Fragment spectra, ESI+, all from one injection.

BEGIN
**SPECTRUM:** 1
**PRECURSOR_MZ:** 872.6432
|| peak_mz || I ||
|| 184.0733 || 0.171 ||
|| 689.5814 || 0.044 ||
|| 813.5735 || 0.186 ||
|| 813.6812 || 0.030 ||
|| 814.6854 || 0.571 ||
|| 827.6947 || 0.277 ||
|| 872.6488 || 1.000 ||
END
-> Composition C50H92NNaO7P+; not identified further. It comes off at 478 s.

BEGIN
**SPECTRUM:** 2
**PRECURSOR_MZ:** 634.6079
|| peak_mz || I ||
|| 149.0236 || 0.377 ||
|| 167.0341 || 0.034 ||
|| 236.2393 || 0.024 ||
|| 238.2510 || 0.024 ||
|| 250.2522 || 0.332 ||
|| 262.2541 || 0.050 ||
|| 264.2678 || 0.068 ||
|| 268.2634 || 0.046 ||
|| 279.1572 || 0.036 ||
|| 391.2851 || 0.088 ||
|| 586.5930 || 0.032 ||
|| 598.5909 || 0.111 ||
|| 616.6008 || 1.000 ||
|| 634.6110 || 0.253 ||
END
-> C41H80NO3+; most likely C41H79NO3 as [M+H]+. No structure assigned. Likely class: Sphingolipids. Confidence 0.97. It comes off at 500 s.
Fragment ions: m/z 634.6110 C41H80NO3+ (precursor); m/z 616.6008 C41H78NO2+ (H2O lost); m/z 598.5909 C41H76NO+ (2 H2O lost); m/z 268.2634 C17H34NO+; m/z 264.2678 C18H34N+; m/z 262.2541 C18H32N+; m/z 250.2522 C17H32N+

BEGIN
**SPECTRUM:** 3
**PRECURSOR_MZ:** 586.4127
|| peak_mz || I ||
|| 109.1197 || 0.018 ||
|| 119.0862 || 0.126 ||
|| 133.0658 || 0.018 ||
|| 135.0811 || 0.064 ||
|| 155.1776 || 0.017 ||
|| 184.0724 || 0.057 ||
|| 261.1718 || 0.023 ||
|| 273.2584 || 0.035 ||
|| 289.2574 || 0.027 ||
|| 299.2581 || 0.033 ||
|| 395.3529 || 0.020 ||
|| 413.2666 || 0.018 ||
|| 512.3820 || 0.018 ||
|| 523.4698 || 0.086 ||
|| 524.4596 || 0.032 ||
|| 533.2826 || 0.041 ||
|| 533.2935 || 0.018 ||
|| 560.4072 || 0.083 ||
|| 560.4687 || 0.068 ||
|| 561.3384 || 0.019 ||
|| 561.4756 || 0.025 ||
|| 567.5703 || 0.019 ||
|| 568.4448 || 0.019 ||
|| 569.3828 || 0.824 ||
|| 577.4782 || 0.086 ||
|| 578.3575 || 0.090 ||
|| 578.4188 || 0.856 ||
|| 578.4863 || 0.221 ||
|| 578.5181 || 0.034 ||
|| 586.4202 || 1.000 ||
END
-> Fragments with one fitting formula: 135.0811 C9H11O+, 119.0862 C9H11+. It comes off at 210 s.

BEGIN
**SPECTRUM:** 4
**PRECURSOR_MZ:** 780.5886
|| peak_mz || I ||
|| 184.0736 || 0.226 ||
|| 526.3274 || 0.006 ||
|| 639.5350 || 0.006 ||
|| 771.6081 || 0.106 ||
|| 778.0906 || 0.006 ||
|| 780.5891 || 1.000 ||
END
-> Tentative composition C45H83NO7P+. Likely class: Glycerophospholipids. Confidence 0.90. It comes off at 412 s.
Fragment ions: m/z 780.5891 C45H83NO7P+ (precursor); m/z 184.0736 C5H15NO4P+

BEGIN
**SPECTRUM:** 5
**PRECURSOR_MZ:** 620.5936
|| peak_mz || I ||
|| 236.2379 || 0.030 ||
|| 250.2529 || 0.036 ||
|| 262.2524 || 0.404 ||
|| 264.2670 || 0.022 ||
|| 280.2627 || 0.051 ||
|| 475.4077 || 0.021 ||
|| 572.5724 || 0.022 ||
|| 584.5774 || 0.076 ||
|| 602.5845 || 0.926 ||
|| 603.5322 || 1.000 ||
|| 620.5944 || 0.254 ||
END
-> Composition C40H78NO3+; not identified further. Confidence 0.96. It comes off at 491 s.
Fragment ions: m/z 620.5944 C40H78NO3+ (precursor); m/z 602.5845 C40H76NO2+ (H2O lost); m/z 584.5774 C40H74NO+ (2 H2O lost); m/z 280.2627 C18H34NO+; m/z 262.2524 C18H32N+

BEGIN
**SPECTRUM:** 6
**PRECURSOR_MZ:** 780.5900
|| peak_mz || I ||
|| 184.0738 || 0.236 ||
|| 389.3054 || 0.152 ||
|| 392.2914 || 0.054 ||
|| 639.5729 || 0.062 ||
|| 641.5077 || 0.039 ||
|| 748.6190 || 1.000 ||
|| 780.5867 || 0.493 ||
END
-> Composition C45H83NO7P+; not identified further. Much of the strong signal is not assigned to this ion. It comes off at 466 s.

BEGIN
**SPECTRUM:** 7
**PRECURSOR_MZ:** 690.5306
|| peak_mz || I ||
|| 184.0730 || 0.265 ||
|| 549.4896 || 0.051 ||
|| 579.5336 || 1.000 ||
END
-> Candidate ion formulas, none certain: C41H72NO7+, score 0.21. It comes off at 382 s.

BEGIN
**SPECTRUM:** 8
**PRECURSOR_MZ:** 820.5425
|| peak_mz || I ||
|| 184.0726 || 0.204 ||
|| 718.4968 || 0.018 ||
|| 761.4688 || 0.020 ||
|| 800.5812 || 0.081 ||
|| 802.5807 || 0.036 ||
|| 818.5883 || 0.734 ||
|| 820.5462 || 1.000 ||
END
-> Tentative composition C46H79NO9P+. It comes off at 268 s.

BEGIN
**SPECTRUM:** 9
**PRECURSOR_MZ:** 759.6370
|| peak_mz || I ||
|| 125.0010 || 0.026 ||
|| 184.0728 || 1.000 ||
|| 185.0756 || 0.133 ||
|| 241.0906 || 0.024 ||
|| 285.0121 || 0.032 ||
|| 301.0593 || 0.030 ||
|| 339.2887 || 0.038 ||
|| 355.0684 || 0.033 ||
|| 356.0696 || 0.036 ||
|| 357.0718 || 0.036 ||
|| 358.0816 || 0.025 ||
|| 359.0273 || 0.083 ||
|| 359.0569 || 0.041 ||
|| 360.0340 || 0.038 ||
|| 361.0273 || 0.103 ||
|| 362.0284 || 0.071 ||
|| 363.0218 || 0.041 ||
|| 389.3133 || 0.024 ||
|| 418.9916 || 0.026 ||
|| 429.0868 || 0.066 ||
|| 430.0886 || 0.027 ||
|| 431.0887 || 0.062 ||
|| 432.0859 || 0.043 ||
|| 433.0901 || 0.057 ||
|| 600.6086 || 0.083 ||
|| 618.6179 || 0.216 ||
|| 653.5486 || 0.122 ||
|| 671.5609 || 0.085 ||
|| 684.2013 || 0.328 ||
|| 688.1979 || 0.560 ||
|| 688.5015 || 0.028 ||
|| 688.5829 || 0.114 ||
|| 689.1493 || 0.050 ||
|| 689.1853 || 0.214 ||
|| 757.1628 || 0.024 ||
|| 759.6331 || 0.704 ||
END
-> Composition C43H88N2O6P+; not identified further. It comes off at 488 s.

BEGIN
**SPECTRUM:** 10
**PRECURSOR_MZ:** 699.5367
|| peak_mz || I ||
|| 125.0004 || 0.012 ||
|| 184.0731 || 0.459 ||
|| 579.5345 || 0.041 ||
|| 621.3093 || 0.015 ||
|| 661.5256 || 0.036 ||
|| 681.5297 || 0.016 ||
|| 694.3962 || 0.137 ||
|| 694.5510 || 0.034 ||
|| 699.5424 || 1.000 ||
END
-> Candidate ion formulas, none certain: C38H76NaO9+, score 0.54. If right, neutral C38H76O9, [M+Na]+. It comes off at 289 s.

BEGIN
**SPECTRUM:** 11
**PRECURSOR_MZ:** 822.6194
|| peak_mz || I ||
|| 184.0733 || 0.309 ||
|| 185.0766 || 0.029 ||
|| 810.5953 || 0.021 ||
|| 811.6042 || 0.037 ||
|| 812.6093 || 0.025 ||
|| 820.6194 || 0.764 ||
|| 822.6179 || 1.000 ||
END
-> Tentative composition C44H89NO10P+. It comes off at 416 s.

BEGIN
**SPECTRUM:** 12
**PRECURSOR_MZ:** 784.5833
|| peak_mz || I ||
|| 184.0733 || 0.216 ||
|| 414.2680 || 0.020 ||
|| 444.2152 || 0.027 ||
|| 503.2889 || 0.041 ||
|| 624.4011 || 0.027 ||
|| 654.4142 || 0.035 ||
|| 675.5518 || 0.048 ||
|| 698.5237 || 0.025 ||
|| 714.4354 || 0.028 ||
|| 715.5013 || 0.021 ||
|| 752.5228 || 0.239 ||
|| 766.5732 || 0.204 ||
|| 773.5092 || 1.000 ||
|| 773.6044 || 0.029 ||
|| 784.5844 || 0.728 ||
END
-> Tentative composition C44H83NO8P+. Much of the strong signal is not assigned to this ion. It comes off at 311 s.

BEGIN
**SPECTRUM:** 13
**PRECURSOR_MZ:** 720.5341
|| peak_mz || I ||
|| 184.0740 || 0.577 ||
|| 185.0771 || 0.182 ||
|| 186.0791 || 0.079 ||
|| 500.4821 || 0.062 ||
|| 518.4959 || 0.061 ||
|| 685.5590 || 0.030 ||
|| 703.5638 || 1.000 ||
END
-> Tentative composition C42H75NO6P+. Much of the strong signal is not assigned to this ion. It comes off at 320 s.

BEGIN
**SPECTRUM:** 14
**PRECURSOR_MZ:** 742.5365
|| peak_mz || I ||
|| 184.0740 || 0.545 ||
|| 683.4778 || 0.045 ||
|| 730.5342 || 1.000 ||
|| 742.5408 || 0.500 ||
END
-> Tentative composition C41H77NO8P+. Likely class: Glycerophospholipids. Confidence 0.82. It comes off at 336 s.
Fragment ions: m/z 742.5408 C41H77NO8P+ (precursor); m/z 184.0740 C5H15NO4P+

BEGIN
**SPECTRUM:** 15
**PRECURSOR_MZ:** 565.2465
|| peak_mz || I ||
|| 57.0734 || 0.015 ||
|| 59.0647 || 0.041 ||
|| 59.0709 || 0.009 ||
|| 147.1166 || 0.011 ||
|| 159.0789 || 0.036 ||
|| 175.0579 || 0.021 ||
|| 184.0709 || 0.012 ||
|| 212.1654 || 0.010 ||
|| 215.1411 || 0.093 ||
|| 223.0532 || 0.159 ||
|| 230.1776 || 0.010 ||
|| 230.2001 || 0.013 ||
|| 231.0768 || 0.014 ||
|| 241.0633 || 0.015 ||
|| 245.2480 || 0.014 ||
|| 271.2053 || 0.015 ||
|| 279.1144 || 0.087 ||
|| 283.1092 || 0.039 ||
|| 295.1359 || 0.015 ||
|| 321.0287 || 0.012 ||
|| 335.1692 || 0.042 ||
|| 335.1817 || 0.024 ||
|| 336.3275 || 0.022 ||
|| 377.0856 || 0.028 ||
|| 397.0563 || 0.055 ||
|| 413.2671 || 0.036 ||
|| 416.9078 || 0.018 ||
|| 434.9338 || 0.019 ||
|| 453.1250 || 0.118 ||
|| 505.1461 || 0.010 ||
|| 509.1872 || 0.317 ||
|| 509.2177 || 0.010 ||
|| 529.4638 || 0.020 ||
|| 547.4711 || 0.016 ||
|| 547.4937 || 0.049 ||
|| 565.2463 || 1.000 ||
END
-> Tentative composition C29H43O7P2+. Confidence 0.58. It comes off at 209 s.
Fragment ions: m/z 565.2463 C29H43O7P2+ (precursor); m/z 509.1872 C25H35O7P2+ (C4H8 lost); m/z 453.1250 C21H27O7P2+; m/z 413.2671 C26H37O4+; m/z 335.1817 C26H23+; m/z 283.1092 C14H20O4P+; m/z 279.1144 C15H20O3P+; m/z 271.2053 C19H27O+; m/z 245.2480 C15H33O2+; m/z 241.0633 C11H14O4P+; m/z 231.0768 C10H16O4P+

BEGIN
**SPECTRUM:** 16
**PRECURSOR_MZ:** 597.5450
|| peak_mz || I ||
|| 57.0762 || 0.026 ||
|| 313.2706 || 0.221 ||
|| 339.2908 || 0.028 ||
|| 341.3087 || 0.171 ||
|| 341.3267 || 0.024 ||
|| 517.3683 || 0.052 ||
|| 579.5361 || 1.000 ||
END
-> Tentative composition C37H73O5+. It comes off at 507 s.
Fragment ions: m/z 579.5361 C37H71O4+ (H2O lost)

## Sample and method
Sample: run type: pooled QC
Title: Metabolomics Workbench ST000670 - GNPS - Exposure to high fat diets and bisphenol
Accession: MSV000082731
